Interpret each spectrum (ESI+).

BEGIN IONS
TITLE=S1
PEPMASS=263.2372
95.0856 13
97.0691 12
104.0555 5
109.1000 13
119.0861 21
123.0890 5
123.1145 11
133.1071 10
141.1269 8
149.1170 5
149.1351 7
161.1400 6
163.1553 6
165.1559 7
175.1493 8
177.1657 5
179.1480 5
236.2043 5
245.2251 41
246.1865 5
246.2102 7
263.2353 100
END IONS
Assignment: The ion is C18H31O+. Possibly formed in the source. RT = 5.9 min

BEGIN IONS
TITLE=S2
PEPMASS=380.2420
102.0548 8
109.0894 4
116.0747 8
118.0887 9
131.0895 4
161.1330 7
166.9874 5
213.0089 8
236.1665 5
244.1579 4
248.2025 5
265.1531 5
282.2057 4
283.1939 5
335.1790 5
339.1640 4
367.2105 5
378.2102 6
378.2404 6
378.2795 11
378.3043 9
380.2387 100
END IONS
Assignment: Tentative composition C19H35NNaO5+. Another ion of the same compound would help confirm this. RT = 5.9 min

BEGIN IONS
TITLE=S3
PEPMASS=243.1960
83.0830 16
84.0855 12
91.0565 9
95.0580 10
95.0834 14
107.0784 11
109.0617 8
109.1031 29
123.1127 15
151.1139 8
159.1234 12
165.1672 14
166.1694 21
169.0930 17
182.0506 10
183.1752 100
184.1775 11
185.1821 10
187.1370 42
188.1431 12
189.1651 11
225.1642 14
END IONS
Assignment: Tentative composition C14H27O3+. RT = 5.9 min

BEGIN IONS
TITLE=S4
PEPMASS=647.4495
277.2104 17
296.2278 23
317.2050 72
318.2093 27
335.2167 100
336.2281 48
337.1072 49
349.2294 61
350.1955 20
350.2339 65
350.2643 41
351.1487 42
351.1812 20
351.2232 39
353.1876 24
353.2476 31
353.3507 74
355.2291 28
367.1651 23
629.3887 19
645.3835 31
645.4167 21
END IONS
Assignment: Tentative composition C36H64NaO8+. This scan alone may not settle the call. RT = 6.1 min

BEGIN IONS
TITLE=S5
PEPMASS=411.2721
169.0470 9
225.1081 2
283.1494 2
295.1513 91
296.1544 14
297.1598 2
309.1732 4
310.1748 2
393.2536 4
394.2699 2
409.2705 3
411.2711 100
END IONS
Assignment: Tentative composition C23H39O6+. Another ion of the same compound would help confirm this. RT = 5.9 min.
Peaks:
- 295.1513 = C16H23O5+
- 309.1732 = C17H25O5+
- 411.2711 = precursor

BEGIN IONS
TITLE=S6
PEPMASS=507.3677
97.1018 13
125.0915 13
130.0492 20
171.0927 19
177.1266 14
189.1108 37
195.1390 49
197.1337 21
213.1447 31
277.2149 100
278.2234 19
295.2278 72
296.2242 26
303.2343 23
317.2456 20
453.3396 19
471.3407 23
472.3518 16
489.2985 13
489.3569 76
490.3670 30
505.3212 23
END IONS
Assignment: Tentative composition C30H51O6+. RT = 6.1 min.
Peaks:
- 97.1018 = C7H13+
- 177.1266 = C12H17O+
- 189.1108 = C9H17O4+
- 195.1390 = C12H19O2+
- 197.1337 = C15H17+
- 277.2149 = C18H29O2+
- 295.2278 = C18H31O3+
- 303.2343 = C20H31O2+
- 317.2456 = C21H33O2+
- 453.3396 = C30H45O3+ loss of 3 H2O
- 489.3569 = C30H49O5+ loss of H2O

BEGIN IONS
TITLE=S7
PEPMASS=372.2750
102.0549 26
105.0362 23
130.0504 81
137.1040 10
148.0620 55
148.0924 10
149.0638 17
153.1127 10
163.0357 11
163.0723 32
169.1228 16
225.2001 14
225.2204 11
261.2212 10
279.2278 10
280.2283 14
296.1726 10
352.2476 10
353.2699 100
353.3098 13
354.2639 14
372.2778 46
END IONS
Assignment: Tentative composition C20H38NO5+. RT = 6.2 min

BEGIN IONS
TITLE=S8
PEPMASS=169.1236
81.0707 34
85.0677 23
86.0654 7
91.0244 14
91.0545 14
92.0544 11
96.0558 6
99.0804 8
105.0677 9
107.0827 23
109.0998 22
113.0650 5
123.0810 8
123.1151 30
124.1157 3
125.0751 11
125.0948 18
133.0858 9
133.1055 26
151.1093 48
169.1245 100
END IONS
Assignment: Neutral losses: C2H6O to 123.0810. By mass alone: 81.0707 C6H9+. RT = 6.3 min

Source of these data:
Species: Homo sapiens
Acquired on: maXis
This injection: treatment: decomposition of donor body outdoors; clinical group: deceased; method: reverse phase C18, positive ESI, maXis II; extract: 80% methanol; material: skin swab
Data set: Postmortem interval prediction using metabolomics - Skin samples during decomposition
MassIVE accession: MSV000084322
